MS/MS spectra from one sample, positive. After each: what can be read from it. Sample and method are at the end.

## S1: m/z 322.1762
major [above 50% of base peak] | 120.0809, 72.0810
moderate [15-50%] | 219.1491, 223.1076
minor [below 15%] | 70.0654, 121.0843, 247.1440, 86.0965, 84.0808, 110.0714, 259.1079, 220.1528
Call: Likely Val-Phe-Gly, CC(C)C(N)C(=O)NC(Cc1ccccc1)C(=O)NCC(=O)O or a close isomer (C16H23N3O4, [M+H]+). Observed at 1.4 min.
Annotated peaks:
  m/z 70.0654 C4H8N+
  m/z 72.0810 C4H10N+
  m/z 84.0808 C5H10N+
  m/z 86.0965 C5H12N+
  m/z 110.0714 C5H8N3+
  m/z 120.0809 C8H10N+
  m/z 219.1491 C13H19N2O+
  m/z 223.1076 C11H15N2O3+
  m/z 247.1440 C14H19N2O2+
  m/z 259.1079 C14H15N2O3+
Chance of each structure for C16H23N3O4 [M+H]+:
  Val-Phe-Gly, CC(C)C(N)C(=O)NC(Cc1ccccc1)C(=O)NCC(=O)O: 0.72
  other: 0.28

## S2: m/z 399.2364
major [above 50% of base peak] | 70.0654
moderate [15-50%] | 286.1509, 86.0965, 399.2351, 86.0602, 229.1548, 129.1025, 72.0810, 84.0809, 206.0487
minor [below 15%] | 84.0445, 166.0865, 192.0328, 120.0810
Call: Low-mass fragments fit 166.0865 C9H12NO2+, 129.1025 C6H13N2O+, 120.0810 C8H10N+, 86.0965 C5H12N+, 86.0602 C4H8NO+, 84.0809 C5H10N+, 84.0445 C4H6NO+, 72.0810 C4H10N+, 70.0654 C4H8N+. Possible markers: 86.0965 (leucine or isoleucine immonium), 84.0809 (lysine or pipecolate immonium), 70.0654 (proline immonium). No confident formula. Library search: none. Observed at 1.9 min.

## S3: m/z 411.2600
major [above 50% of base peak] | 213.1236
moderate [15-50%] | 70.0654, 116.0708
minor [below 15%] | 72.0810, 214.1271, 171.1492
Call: Likely CC(C)C(N)C(=O)NC(C(=O)N1CCCC1C(=O)N1CCCC1C(=O)O)C(C)C or a close isomer (C20H34N4O5, [M+H]+). Likely class: Polypeptides. Observed at 1.7 min.
Annotated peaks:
  m/z 70.0654 C4H8N+
  m/z 72.0810 C4H10N+
  m/z 116.0708 C5H10NO2+
  m/z 171.1492 C9H19N2O+
  m/z 213.1236 C10H17N2O3+
Chance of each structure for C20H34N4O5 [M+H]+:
  CC(C)C(N)C(=O)NC(C(=O)N1CCCC1C(=O)N1CCCC1C(=O)O)C(C)C: 0.76
  other: 0.24

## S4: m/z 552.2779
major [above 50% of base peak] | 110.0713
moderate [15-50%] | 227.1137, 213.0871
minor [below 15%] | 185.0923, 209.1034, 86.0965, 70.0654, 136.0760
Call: Tentative composition C24H38N7O8+. Likely class: Polypeptides. Observed at 1.4 min.
Annotated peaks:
  m/z 70.0654 C4H8N+
  m/z 86.0965 C5H12N+
  m/z 110.0713 C5H8N3+
  m/z 136.0760 C8H10NO+
  m/z 185.0923 C8H13N2O3+
  m/z 209.1034 C9H13N4O2+
  m/z 213.0871 C9H13N2O4+

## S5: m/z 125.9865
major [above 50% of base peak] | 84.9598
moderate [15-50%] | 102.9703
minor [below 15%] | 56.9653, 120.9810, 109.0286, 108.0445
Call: Probably not a sample metabolite as such: calcium adduct ion, CaC3H4NO2+. Observed at 1.8 min.

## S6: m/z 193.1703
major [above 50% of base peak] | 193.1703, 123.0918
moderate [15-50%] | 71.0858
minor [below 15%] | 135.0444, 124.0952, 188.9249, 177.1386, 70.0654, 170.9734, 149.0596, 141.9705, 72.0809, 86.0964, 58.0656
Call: Tentative composition C12H21N2+. This spectrum alone may not be enough to confirm it. Observed at 1.5 min.
Annotated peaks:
  m/z 58.0656 C3H8N+
  m/z 70.0654 C4H8N+
  m/z 71.0858 C5H11+
  m/z 72.0809 C4H10N+
  m/z 86.0964 C5H12N+
  m/z 123.0918 C7H11N2+
  m/z 177.1386 C11H17N2+
  m/z 193.1703 C12H21N2+ (precursor)

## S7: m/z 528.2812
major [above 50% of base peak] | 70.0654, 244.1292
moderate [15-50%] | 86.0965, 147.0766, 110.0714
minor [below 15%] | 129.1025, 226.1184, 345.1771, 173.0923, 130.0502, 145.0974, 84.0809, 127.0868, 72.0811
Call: Ion C25H39N5NaO6+, likely [M+Na]+ of C25H39N5O6; structure open. Another ion of the same compound would help confirm this. Observed at 1.9 min.
Annotated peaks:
  m/z 70.0654 C4H8N+
  m/z 72.0811 C4H10N+
  m/z 84.0809 C5H10N+
  m/z 86.0965 C5H12N+
  m/z 110.0714 C5H8N3+
  m/z 127.0868 C6H11N2O+
  m/z 129.1025 C6H13N2O+
  m/z 130.0502 C5H8NO3+
  m/z 145.0974 C6H13N2O2+
  m/z 147.0766 C5H11N2O3+
  m/z 173.0923 C7H13N2O3+
  m/z 226.1184 C10H16N3O3+
  m/z 244.1292 C10H18N3O4+
  m/z 345.1771 C14H25N4O6+

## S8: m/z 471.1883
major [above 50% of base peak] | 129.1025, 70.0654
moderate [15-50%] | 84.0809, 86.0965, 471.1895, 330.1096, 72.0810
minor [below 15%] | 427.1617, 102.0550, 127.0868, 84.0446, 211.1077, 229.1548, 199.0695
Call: Tentatively CSCCC(NC(=O)C(NC(=O)C(N)C(C)O)C(C)O)C(=O)N1CCCC1C(=O)O or a related isomer (C18H32N4O7S, [M+Na]+). Another ion of the same compound would help confirm this. Observed at 1.7 min.
Annotated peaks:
  m/z 70.0654 C4H8N+
  m/z 72.0810 C4H10N+
  m/z 84.0446 C4H6NO+
  m/z 84.0809 C5H10N+
  m/z 86.0965 C5H12N+
  m/z 102.0550 C4H8NO2+
  m/z 127.0868 C6H11N2O+
  m/z 129.1025 C6H13N2O+
  m/z 199.0695 C6H12N2NaO4+
  m/z 211.1077 C10H15N2O3+
  m/z 229.1548 C11H21N2O3+
  m/z 330.1096 C11H21N3NaO5S+
  m/z 427.1617 C16H28N4NaO6S+
  m/z 471.1895 C18H32N4NaO7S+ (precursor)

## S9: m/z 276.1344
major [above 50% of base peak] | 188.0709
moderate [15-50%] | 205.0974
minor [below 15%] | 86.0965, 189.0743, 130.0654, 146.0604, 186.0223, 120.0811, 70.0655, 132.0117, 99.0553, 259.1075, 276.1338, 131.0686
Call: Likely Alanyl-tryptophan, CC(N)C(=O)NC(Cc1c[nH]c2ccccc12)C(=O)O or a close isomer (C14H17N3O3, [M+H]+). Observed at 1.9 min.
Annotated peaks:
  m/z 70.0655 C4H8N+
  m/z 86.0965 C5H12N+
  m/z 99.0553 C4H7N2O+
  m/z 120.0811 C8H10N+
  m/z 130.0654 C9H8N+
  m/z 146.0604 C9H8NO+
  m/z 188.0709 C11H10NO2+
  m/z 205.0974 C11H13N2O2+
  m/z 259.1075 C14H15N2O3+
  m/z 276.1338 C14H18N3O3+ (precursor)
Chance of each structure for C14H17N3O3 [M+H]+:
  Alanyl-tryptophan, CC(N)C(=O)NC(Cc1c[nH]c2ccccc12)C(=O)O: 0.71
  other: 0.29

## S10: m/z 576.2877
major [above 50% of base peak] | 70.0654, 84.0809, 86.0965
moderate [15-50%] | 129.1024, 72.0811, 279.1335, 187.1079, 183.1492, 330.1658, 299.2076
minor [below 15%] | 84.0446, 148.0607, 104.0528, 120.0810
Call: Low-mass fragments fit 148.0607 C5H10NO4+, 129.1024 C6H13N2O+, 120.0810 C8H10N+, 86.0965 C5H12N+, 84.0809 C5H10N+, 84.0446 C4H6NO+, 72.0811 C4H10N+, 70.0654 C4H8N+. Possible markers: 86.0965 (leucine or isoleucine immonium), 84.0809 (lysine or pipecolate immonium), 70.0654 (proline immonium). Candidate ion formulas, none certain: C24H42N5O11+ 0.40. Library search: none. Observed at 1.5 min.

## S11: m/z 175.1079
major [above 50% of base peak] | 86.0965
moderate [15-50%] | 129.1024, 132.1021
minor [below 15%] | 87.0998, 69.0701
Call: Tentatively 2-(carbamoylamino)-3-methylpentanoic acid, CCC(C)C(NC(N)=O)C(=O)O or a related isomer (C7H14N2O3, [M+H]+). Observed at 1.8 min.
Annotated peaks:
  m/z 69.0701 C5H9+
  m/z 86.0965 C5H12N+
  m/z 129.1024 C6H13N2O+
  m/z 132.1021 C6H14NO2+
Chance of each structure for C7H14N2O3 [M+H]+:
  2-(carbamoylamino)-3-methylpentanoic acid, CCC(C)C(NC(N)=O)C(=O)O: 0.40
  CC(C)CC(NC(N)=O)C(=O)O: 0.04
  other: 0.56

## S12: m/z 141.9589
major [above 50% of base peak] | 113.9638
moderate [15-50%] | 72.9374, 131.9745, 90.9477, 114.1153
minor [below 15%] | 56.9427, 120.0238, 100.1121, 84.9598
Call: Reads as inorganic or metal-containing ion. Observed at 1.7 min.

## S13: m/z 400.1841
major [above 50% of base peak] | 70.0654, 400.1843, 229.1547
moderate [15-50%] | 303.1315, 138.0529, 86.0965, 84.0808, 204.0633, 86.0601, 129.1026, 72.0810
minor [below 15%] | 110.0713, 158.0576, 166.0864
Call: Tentatively Tyr-Val-Pro, CC(C)C(NC(=O)C(N)Cc1ccc(O)cc1)C(=O)N1CCCC1C(=O)O or a related isomer (C19H27N3O5, [M+Na]+). Observed at 1.8 min.
Annotated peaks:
  m/z 70.0654 C4H8N+
  m/z 72.0810 C4H10N+
  m/z 84.0808 C5H10N+
  m/z 86.0601 C4H8NO+
  m/z 86.0965 C5H12N+
  m/z 110.0713 C5H8N3+
  m/z 129.1026 C6H13N2O+
  m/z 138.0529 C5H9NNaO2+
  m/z 158.0576 C8H9NNaO+
  m/z 166.0864 C9H12NO2+
  m/z 204.0633 C9H11NNaO3+
  m/z 229.1547 C11H21N2O3+
  m/z 303.1315 C14H20N2NaO4+
  m/z 400.1843 C19H27N3NaO5+ (precursor)

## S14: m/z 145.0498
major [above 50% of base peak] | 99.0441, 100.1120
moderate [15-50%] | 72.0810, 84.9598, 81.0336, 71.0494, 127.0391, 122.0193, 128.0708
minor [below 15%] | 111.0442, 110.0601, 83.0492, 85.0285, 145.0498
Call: Mass differences fit H2O to 127.0391, CH2O2 to 99.0441, CH2O2 + H2O to 81.0336, C2H2O3 to 71.0494. Low-mass fragments fit 127.0391 C6H7O3+, 111.0442 C6H7O2+, 110.0601 C6H8NO+, 99.0441 C5H7O2+, 85.0285 C4H5O2+, 83.0492 C5H7O+, 81.0336 C5H5O+, 71.0494 C4H7O+. No confident formula. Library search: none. Observed at 1.5 min.

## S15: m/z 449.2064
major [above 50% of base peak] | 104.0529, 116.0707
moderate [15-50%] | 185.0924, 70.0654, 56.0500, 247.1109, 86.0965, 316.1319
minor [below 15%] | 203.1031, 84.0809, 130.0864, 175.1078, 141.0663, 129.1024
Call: Tentatively CSCCC(NC(=O)C(NC(=O)C(N)C(C)O)C(C)O)C(=O)N1CCCC1C(=O)O or a related isomer (C18H32N4O7S, [M+H]+). Likely class: Carboxylic acids and derivatives. Observed at 1.8 min.
Annotated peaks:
  m/z 56.0500 C3H6N+
  m/z 70.0654 C4H8N+
  m/z 84.0809 C5H10N+
  m/z 86.0965 C5H12N+
  m/z 104.0529 C4H10NS+
  m/z 116.0707 C5H10NO2+
  m/z 129.1024 C6H13N2O+
  m/z 130.0864 C6H12NO2+
  m/z 141.0663 C6H9N2O2+
  m/z 175.1078 C7H15N2O3+
  m/z 185.0924 C8H13N2O3+
  m/z 203.1031 C8H15N2O4+
  m/z 247.1109 C10H19N2O3S+
  m/z 316.1319 C13H22N3O4S+
Chance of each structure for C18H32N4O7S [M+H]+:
  CSCCC(NC(=O)C(NC(=O)C(N)C(C)O)C(C)O)C(=O)N1CCCC1C(=O)O: 0.54
  other: 0.46

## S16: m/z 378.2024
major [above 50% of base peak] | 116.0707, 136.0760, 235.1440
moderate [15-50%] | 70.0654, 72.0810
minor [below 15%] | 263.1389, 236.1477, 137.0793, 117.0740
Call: Tentatively Tyr-Val-Pro, CC(C)C(NC(=O)C(N)Cc1ccc(O)cc1)C(=O)N1CCCC1C(=O)O or a related isomer (C19H27N3O5, [M+H]+). Observed at 1.7 min.
Annotated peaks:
  m/z 70.0654 C4H8N+
  m/z 72.0810 C4H10N+
  m/z 116.0707 C5H10NO2+
  m/z 136.0760 C8H10NO+
  m/z 235.1440 C13H19N2O2+
  m/z 263.1389 C14H19N2O3+
Chance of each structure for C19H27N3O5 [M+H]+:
  Val-Tyr-Pro, CC(C)C(N)C(=O)NC(Cc1ccc(O)cc1)C(=O)N1CCCC1C(=O)O: 0.27
  Tyr-Val-Pro, CC(C)C(NC(=O)C(N)Cc1ccc(O)cc1)C(=O)N1CCCC1C(=O)O: 0.20
  other: 0.53

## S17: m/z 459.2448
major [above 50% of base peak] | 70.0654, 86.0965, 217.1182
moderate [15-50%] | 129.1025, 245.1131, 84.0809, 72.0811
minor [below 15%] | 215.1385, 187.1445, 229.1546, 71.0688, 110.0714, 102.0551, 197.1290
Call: Ion C20H35N4O8+, likely [M+H]+ of C20H34N4O8; structure open. Observed at 1.6 min.
Annotated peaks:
  m/z 70.0654 C4H8N+
  m/z 72.0811 C4H10N+
  m/z 84.0809 C5H10N+
  m/z 86.0965 C5H12N+
  m/z 102.0551 C4H8NO2+
  m/z 110.0714 C5H8N3+
  m/z 129.1025 C6H13N2O+
  m/z 187.1445 C9H19N2O2+
  m/z 197.1290 C10H17N2O2+
  m/z 215.1385 C10H19N2O3+
  m/z 217.1182 C9H17N2O4+
  m/z 229.1546 C11H21N2O3+
  m/z 245.1131 C10H17N2O5+

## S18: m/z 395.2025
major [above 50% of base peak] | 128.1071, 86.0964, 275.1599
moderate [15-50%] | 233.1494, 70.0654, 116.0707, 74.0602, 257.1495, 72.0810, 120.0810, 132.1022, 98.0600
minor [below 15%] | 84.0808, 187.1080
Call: Tentative composition C16H31N2O9+. Observed at 1.4 min.
Annotated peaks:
  m/z 70.0654 C4H8N+
  m/z 72.0810 C4H10N+
  m/z 74.0602 C3H8NO+
  m/z 84.0808 C5H10N+
  m/z 86.0964 C5H12N+
  m/z 98.0600 C5H8NO+
  m/z 116.0707 C5H10NO2+
  m/z 120.0810 C8H10N+
  m/z 128.1071 C7H14NO+
  m/z 132.1022 C6H14NO2+
  m/z 187.1080 C8H15N2O3+
  m/z 233.1494 C10H21N2O4+
  m/z 257.1495 C12H21N2O4+
  m/z 275.1599 C12H23N2O5+

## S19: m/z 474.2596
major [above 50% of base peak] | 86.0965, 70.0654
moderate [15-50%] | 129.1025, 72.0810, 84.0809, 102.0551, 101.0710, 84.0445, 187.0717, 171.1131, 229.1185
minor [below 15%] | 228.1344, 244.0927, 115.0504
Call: Candidate ion formulas, none certain: C25H36N3O6+ 0.56. If right, neutral C25H35N3O6, [M+H]+. Under C25H36N3O6+: peaks explained: 244.0927 C9H14N3O5+, 229.1185 C10H17N2O4+, 228.1344 C10H18N3O3+, 187.0717 C7H11N2O4+, 171.1131 C8H15N2O2+, 129.1025 C6H13N2O+, 115.0504 C4H7N2O2+, 102.0551 C4H8NO2+, 101.0710 C4H9N2O+, 86.0965 C5H12N+, 84.0809 C5H10N+, 84.0445 C4H6NO+, 72.0810 C4H10N+, 70.0654 C4H8N+. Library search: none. Observed at 1.8 min.

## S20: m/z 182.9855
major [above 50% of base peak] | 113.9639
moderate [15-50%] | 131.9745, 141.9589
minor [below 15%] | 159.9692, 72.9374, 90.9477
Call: Reads as inorganic or metal-containing ion. Observed at 1.8 min.

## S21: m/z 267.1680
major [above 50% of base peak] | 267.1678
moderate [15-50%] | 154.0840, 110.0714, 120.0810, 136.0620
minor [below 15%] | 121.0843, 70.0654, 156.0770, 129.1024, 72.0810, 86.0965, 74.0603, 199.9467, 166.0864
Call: Tentatively Leucylleucine, CC(C)CC(N)C(=O)NC(CC(C)C)C(=O)O or a related isomer (C12H24N2O3, [M+Na]+). Observed at 1.6 min.
Annotated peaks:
  m/z 70.0654 C4H8N+
  m/z 72.0810 C4H10N+
  m/z 74.0603 C3H8NO+
  m/z 86.0965 C5H12N+
  m/z 120.0810 C8H10N+
  m/z 129.1024 C6H13N2O+
  m/z 154.0840 C6H13NNaO2+
  m/z 166.0864 C9H12NO2+
  m/z 267.1678 C12H24N2NaO3+ (precursor)
Chance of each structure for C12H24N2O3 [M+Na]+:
  Isoleucylisoleucine, CCC(C)C(N)C(=O)NC(C(=O)O)C(C)CC: 0.06
  H-Ile-Leu-OH, CCC(C)C(N)C(=O)NC(CC(C)C)C(=O)O: 0.04
  Leucylleucine, CC(C)CC(N)C(=O)NC(CC(C)C)C(=O)O: 0.04
  other: 0.86

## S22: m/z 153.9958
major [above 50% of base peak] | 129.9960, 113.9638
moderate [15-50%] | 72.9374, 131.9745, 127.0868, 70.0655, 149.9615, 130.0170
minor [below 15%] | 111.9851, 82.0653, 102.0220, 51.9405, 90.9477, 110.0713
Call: Mass differences fit C2H2O to 111.9851. No confident formula. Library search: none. Observed at 1.6 min.

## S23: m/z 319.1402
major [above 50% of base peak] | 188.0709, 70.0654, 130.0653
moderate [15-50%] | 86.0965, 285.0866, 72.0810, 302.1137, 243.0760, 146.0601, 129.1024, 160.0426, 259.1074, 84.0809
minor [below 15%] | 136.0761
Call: Likely Asn-Trp, NC(=O)CC(N)C(=O)NC(Cc1c[nH]c2ccccc12)C(=O)O or a close isomer (C15H18N4O4, [M+H]+). Observed at 1.8 min.
Annotated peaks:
  m/z 70.0654 C4H8N+
  m/z 72.0810 C4H10N+
  m/z 84.0809 C5H10N+
  m/z 86.0965 C5H12N+
  m/z 129.1024 C6H13N2O+
  m/z 130.0653 C9H8N+
  m/z 136.0761 C8H10NO+
  m/z 146.0601 C9H8NO+
  m/z 188.0709 C11H10NO2+
  m/z 243.0760 C13H11N2O3+
  m/z 259.1074 C14H15N2O3+
  m/z 302.1137 C15H16N3O4+
Chance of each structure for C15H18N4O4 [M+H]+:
  Asn-Trp, NC(=O)CC(N)C(=O)NC(Cc1c[nH]c2ccccc12)C(=O)O: 0.73
  other: 0.27

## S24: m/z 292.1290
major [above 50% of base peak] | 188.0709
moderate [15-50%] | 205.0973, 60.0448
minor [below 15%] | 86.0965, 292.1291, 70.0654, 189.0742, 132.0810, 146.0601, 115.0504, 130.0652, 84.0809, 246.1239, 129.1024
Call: Likely NC(CO)C(=O)NC(Cc1c[nH]c2ccccc12)C(=O)O or a close isomer (C14H17N3O4, [M+H]+). Observed at 1.6 min.
Annotated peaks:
  m/z 60.0448 C2H6NO+
  m/z 70.0654 C4H8N+
  m/z 84.0809 C5H10N+
  m/z 86.0965 C5H12N+
  m/z 115.0504 C4H7N2O2+
  m/z 129.1024 C6H13N2O+
  m/z 130.0652 C9H8N+
  m/z 132.0810 C9H10N+
  m/z 146.0601 C9H8NO+
  m/z 188.0709 C11H10NO2+
  m/z 205.0973 C11H13N2O2+
  m/z 246.1239 C13H16N3O2+
  m/z 292.1291 C14H18N3O4+ (precursor)
Chance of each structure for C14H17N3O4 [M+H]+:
  NC(CO)C(=O)NC(Cc1c[nH]c2ccccc12)C(=O)O: 0.73
  other: 0.27

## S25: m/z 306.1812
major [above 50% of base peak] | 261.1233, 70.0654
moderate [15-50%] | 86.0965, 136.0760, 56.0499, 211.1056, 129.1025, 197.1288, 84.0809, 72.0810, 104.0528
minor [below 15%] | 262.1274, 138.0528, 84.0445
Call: Mass differences fit C2H7N to 261.1233. Candidate ion formulas, none certain: C16H24N3O3+ 0.66. Under C16H24N3O3+: peaks explained: 261.1233 C14H17N2O3+, 197.1288 C10H17N2O2+, 136.0760 C8H10NO+, 129.1025 C6H13N2O+, 86.0965 C5H12N+, 84.0809 C5H10N+, 84.0445 C4H6NO+, 72.0810 C4H10N+, 70.0654 C4H8N+, 56.0499 C3H6N+. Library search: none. Observed at 1.5 min.

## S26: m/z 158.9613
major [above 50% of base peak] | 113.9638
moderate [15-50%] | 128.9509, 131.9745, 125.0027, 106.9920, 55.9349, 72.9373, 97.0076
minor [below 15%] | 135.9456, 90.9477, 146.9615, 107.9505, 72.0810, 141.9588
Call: Reads as inorganic or metal-containing ion. Observed at 1.4 min.

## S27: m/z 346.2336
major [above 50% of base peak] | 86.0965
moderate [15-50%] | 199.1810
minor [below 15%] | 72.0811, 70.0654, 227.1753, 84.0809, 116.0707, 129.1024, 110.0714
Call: Tentatively Leu-Leu-Thr, CC(C)CC(N)C(=O)NC(CC(C)C)C(=O)NC(C(=O)O)C(C)O or a related isomer (C16H31N3O5, [M+H]+). Observed at 1.7 min.
Annotated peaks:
  m/z 70.0654 C4H8N+
  m/z 72.0811 C4H10N+
  m/z 84.0809 C5H10N+
  m/z 86.0965 C5H12N+
  m/z 110.0714 C5H8N3+
  m/z 116.0707 C5H10NO2+
  m/z 129.1024 C6H13N2O+
  m/z 199.1810 C11H23N2O+
  m/z 227.1753 C12H23N2O2+

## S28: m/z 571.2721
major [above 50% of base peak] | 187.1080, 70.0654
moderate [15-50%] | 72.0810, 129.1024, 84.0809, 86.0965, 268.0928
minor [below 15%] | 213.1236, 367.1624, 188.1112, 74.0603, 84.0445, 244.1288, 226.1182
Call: Ion C24H39N6O10+, likely [M+H]+ of C24H38N6O10; structure open. Observed at 1.9 min.
Annotated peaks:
  m/z 70.0654 C4H8N+
  m/z 72.0810 C4H10N+
  m/z 74.0603 C3H8NO+
  m/z 84.0445 C4H6NO+
  m/z 84.0809 C5H10N+
  m/z 86.0965 C5H12N+
  m/z 129.1024 C6H13N2O+
  m/z 187.1080 C8H15N2O3+
  m/z 213.1236 C10H17N2O3+
  m/z 226.1182 C10H16N3O3+
  m/z 244.1288 C10H18N3O4+
  m/z 268.0928 C11H14N3O5+
  m/z 367.1624 C16H23N4O6+

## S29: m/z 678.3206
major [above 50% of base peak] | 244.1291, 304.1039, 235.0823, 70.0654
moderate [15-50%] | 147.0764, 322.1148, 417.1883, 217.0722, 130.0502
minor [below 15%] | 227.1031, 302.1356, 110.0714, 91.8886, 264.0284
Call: Tentative composition C29H44N9O10+. Likely class: Polypeptides. Observed at 1.4 min.
Annotated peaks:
  m/z 70.0654 C4H8N+
  m/z 110.0714 C5H8N3+
  m/z 130.0502 C5H8NO3+
  m/z 147.0764 C5H11N2O3+
  m/z 217.0722 C10H9N4O2+
  m/z 227.1031 C10H15N2O4+
  m/z 244.1291 C10H18N3O4+
  m/z 322.1148 C13H16N5O5+

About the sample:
MS platform: Q Exactive
Run details: run type: blank
Project: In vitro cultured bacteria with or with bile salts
